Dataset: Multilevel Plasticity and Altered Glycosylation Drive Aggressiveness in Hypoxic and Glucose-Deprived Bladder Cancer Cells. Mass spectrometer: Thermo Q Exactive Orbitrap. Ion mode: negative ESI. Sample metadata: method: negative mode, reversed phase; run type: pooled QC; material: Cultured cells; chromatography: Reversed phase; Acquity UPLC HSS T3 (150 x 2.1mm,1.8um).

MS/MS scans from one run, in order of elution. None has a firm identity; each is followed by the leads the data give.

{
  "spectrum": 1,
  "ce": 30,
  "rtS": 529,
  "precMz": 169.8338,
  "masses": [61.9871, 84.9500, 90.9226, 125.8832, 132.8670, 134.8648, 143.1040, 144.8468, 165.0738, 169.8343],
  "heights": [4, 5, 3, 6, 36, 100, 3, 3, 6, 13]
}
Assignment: Reads as inorganic or metal-containing ion.

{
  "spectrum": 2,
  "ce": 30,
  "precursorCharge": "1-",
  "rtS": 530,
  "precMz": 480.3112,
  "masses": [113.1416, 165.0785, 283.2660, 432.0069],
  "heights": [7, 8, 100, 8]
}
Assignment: Best ion formula, uncertain: C23H47NO7P-. A better scan would help confirm this.

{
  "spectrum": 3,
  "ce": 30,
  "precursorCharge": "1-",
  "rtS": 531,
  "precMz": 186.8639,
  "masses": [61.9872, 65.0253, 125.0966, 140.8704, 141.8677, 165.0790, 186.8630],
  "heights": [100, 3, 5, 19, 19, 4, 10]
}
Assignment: Reads as inorganic or metal-containing ion.

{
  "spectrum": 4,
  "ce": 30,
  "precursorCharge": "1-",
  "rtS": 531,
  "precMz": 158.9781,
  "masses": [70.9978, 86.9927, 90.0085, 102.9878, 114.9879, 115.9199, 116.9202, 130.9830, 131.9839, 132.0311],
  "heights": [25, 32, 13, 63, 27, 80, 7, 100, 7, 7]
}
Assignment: Reads as inorganic or metal-containing ion.

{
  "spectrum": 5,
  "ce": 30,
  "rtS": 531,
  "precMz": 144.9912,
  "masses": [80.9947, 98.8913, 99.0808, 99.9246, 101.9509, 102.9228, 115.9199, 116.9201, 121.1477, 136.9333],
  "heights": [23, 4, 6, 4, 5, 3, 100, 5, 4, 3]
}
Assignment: Reads as inorganic or metal-containing ion. The spectrum may be mixed.

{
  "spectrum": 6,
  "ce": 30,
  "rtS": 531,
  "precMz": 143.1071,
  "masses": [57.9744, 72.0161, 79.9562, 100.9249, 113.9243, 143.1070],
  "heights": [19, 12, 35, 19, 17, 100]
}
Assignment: Reads as inorganic or metal-containing ion. A better scan would help confirm this.

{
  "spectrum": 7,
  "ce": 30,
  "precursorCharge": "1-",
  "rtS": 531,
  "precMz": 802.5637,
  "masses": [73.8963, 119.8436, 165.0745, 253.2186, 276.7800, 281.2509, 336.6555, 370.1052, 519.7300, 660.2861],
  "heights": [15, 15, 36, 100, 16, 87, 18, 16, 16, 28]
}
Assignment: Composition C43H81NO10P-; not identified further. A better scan would help confirm this.

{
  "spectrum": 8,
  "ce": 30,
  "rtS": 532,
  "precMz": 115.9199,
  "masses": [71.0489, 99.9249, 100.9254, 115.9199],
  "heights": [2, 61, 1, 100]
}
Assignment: Reads as inorganic or metal-containing ion.

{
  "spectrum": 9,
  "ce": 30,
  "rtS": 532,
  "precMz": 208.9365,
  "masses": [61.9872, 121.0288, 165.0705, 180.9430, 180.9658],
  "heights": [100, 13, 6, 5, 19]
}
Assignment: Reads as inorganic or metal-containing ion.

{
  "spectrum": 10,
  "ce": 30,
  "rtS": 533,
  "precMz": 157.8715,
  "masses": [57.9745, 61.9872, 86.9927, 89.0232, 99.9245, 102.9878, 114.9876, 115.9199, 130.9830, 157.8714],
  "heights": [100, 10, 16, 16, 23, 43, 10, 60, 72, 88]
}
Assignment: Reads as inorganic or metal-containing ion. The spectrum may be mixed.

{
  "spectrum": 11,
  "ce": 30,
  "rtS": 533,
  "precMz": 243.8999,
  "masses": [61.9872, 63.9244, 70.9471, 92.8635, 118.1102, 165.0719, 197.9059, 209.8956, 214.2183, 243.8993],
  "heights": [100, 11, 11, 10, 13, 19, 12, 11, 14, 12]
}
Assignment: Reads as inorganic or metal-containing ion.

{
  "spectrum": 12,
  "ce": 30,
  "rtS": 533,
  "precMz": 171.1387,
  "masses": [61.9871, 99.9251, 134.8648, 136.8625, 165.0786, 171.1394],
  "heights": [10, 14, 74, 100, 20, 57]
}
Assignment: Reads as inorganic or metal-containing ion. The spectrum may be mixed.

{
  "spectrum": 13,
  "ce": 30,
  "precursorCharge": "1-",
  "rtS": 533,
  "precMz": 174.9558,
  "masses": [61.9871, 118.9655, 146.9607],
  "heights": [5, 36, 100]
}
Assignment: Reads as inorganic or metal-containing ion.

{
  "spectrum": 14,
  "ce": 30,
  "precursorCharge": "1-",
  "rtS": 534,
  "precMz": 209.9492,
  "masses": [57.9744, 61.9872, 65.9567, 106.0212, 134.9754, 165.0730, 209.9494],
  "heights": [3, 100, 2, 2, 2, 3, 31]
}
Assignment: Reads as inorganic or metal-containing ion.

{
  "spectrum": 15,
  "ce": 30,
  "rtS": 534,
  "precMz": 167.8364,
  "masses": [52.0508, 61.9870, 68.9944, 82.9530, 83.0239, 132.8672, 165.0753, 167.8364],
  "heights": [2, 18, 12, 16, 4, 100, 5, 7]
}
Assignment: Reads as inorganic or metal-containing ion.
